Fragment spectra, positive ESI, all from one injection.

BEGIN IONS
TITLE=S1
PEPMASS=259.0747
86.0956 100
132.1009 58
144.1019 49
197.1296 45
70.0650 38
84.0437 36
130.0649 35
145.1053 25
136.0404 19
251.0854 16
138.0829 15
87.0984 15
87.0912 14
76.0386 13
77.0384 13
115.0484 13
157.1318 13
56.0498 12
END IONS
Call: Small ions: 144.1019 C7H14NO2+, 130.0649 C9H8N+, 87.0912 C4H11N2+, 77.0384 C6H5+, 70.0650 C4H8N+, 56.0498 C3H6N+. Commonly read as 130.0649 (indole methylene), 70.0650 (proline immonium), though other structures fit. Elutes at 7.6 min.

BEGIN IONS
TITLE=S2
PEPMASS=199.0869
181.0761 100 C12H9N2+ loss of H2O
154.0649 23 C11H8N+ loss of CH3NO
127.0556 18
155.0618 16
128.0484 15
182.0796 11
199.0871 10 C12H11N2O+ precursor
180.0660 8
179.0600 8
156.9621 5
77.0383 5 C6H5+ loss of C6H6N2O
88.9804 4
156.0617 4
END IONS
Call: Best ion formula, uncertain: C12H11N2O+. The call may need more than this one scan. (p = 0.68). Elutes at 7.6 min.
Candidates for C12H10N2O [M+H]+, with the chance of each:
- 0.12 OCc1nccc2c1[nH]c1ccccc12
- 0.08 9H-pyrido[3,4-b]indol-3-ylmethanol, OCc1cc2c(cn1)[nH]c1ccccc12
- 0.80 other

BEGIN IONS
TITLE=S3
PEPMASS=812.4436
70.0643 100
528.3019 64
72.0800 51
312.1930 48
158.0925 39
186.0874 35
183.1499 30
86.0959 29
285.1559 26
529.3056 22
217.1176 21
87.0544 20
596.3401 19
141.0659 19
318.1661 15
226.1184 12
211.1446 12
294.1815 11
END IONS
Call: Small ions: 158.0925 C6H12N3O2+, 141.0659 C6H9N2O2+, 86.0959 C5H12N+. Commonly read as 86.0959 (leucine or isoleucine immonium), though other structures fit. Elutes at 7.6 min.

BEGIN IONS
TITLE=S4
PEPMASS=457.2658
70.0644 100 C4H8N+
72.0800 40 C4H10N+
84.0436 23 C4H6NO+
86.0957 20 C5H12N+
357.2131 16 C16H29N4O5+ loss of C5H8O2
209.0919 14 C10H13N2O3+
226.1190 13 C10H16N3O3+
197.1285 11 C10H17N2O2+
169.1333 10 C9H17N2O+
231.1699 9 C11H23N2O3+
181.0974 9 C9H13N2O2+
243.1328 8
120.0806 7 C8H10N+
199.1077 7 C9H15N2O3+
132.1015 5 C6H14NO2+
260.1598 5 C11H22N3O4+ loss of C10H15NO3
227.1029 5 C10H15N2O4+
115.0868 4 C5H11N2O+
END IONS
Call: Likely formula C21H36N4O7 ([M+H]+, ion C21H37N4O7+). (p = 0.84). Elutes at 7.8 min.

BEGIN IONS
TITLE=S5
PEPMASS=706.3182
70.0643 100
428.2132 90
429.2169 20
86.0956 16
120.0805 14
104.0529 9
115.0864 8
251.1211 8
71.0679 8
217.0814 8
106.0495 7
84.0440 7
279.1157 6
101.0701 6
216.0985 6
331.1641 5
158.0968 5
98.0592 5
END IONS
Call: Small ions: 158.0968 C11H12N+, 120.0805 C8H10N+, 115.0864 C5H11N2O+, 106.0495 C3H8NO3+, 84.0440 C4H6NO+. Elutes at 7.8 min.

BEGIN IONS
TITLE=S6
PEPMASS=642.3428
70.0646 100 C4H8N+
472.2389 34 C20H34N5O8+ loss of C8H14N2O2
86.0960 28 C5H12N+
226.1185 22 C10H16N3O3+
640.3674 12
355.1616 12 C15H23N4O6+
245.1135 11 C10H17N2O5+
212.1031 10 C9H14N3O3+
167.0818 10 C8H11N2O2+
84.0440 10 C4H6NO+
183.1494 9 C10H19N2O+
473.2426 9
115.0864 9 C5H11N2O+
325.1883 8
211.1438 7 C11H19N2O2+
72.0803 7 C4H10N+
316.1865 6 C14H26N3O5+
87.0552 6 C3H7N2O+
END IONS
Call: Best ion formula, uncertain: C28H48N7O10+. (p = 0.57). Elutes at 7.8 min.

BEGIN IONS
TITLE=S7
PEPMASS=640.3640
70.0645 100 C4H8N+
640.3630 27 C29H50N7O9+ precursor
86.0960 26 C5H12N+
245.1129 21 C10H17N2O5+
316.1865 13 C14H26N3O5+
136.0753 12 C8H10NO+
211.1437 12 C11H19N2O2+
226.1178 12 C10H16N3O3+
472.2385 11 C20H34N5O8+ loss of C9H16N2O
120.0811 10 C8H10N+
325.1861 9
87.0543 9
212.1016 9
72.0802 9 C4H10N+
167.0821 9 C8H11N2O2+
527.2838 8
125.0718 7 C6H9N2O+
115.0869 7 C5H11N2O+
END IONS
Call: Likely formula C29H49N7O9 ([M+H]+, ion C29H50N7O9+). (p = 0.71). Elutes at 7.8 min.

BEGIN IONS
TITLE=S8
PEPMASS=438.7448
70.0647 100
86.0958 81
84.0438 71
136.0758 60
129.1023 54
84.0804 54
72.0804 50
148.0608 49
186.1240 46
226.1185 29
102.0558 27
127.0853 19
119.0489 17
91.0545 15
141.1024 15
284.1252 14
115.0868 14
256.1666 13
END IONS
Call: Small ions: 148.0608 C5H10NO4+, 141.1024 C7H13N2O+, 136.0758 C8H10NO+, 129.1023 C6H13N2O+, 115.0868 C5H11N2O+, 91.0545 C7H7+, 86.0958 C5H12N+, 84.0804 C5H10N+, 84.0438 C4H6NO+, 72.0804 C4H10N+, 70.0647 C4H8N+. Commonly read as 136.0758 (tyrosine immonium), 86.0958 (leucine or isoleucine immonium), 84.0804 (lysine or pipecolate immonium), though other structures fit. Elutes at 7.8 min.

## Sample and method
Organism: Pseudomonas aeruginosa
Acquired on: timsTOF Pro
This injection: time: grown to OD600 about 2; material: bacterial cell pellet; strain: isolate MHH17546; medium: LB medium; method: reversed-phase C18 LC-MS, ESI positive, timsTOF Pro; extract: methanol
Data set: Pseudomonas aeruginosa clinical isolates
